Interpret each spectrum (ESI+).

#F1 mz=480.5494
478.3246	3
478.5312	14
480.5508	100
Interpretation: Ion formula probably C33H70N+. Eluted at 11.5 min.

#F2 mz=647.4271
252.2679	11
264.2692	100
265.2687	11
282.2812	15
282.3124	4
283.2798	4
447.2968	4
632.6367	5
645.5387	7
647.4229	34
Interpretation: Ranked ion formulas (unconfirmed): C36H59N2O8+ 0.21. Eluted at 11.5 min.

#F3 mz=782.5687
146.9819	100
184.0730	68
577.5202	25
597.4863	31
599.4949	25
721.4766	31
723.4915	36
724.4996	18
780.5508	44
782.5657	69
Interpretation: Likely the lipid PC 34:1 (C42H82NO8P, [M+Na]+). Eluted at 12.0 min.
Annotated peaks: 146.9819 C2H5NaO4P+; 782.5657 C42H82NNaO8P+ (precursor)

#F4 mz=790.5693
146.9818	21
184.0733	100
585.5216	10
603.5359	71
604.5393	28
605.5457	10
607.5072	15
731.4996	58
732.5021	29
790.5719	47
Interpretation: Ion formula probably C44H82NNaO7P+. A better scan would help confirm this. Eluted at 9.1 min.
Annotated peaks: 146.9818 C2H5NaO4P+; 585.5216 C37H70NaO3+; 731.4996 C41H73NaO7P+ (C3H9N lost); 790.5719 C44H82NNaO7P+ (precursor)

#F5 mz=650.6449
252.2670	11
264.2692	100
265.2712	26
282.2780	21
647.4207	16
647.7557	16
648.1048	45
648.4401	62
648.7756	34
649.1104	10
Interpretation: C42H84NO3+; most likely C42H83NO3 as [M+H]+. No structure assigned. Some main peaks are unassigned, so the spectrum may be mixed. Eluted at 11.4 min.

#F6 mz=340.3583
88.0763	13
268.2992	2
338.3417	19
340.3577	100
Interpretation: Ion formula probably C22H46NO+. Eluted at 10.0 min.

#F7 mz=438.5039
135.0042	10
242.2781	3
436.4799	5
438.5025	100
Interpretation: Ion formula probably C30H64N+. Eluted at 12.3 min.

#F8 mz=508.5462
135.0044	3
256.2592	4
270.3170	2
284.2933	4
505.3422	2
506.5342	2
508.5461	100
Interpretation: Ion formula probably C34H70NO+. A better scan would help confirm this. Eluted at 12.0 min.

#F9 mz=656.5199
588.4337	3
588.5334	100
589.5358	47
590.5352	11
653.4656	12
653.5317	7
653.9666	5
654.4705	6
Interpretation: Reads as inorganic or metal-containing ion. Eluted at 12.1 min.

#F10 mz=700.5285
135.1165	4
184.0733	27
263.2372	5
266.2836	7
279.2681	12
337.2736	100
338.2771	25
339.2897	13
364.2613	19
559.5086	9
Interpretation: The ion is C39H75NO7P+. Eluted at 9.9 min.

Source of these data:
Source given for the study: food metagenome
Instrument: maXis
Preparation in this study: Standard ethanol extraction; C18 reversed-phase UHPLC; Bruker maXis Impact Q-TOF, positive polarity data-dependent MS/MS.
Sample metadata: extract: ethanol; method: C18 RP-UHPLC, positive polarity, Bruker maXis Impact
Study: GFOP - Food - Plate5 meat
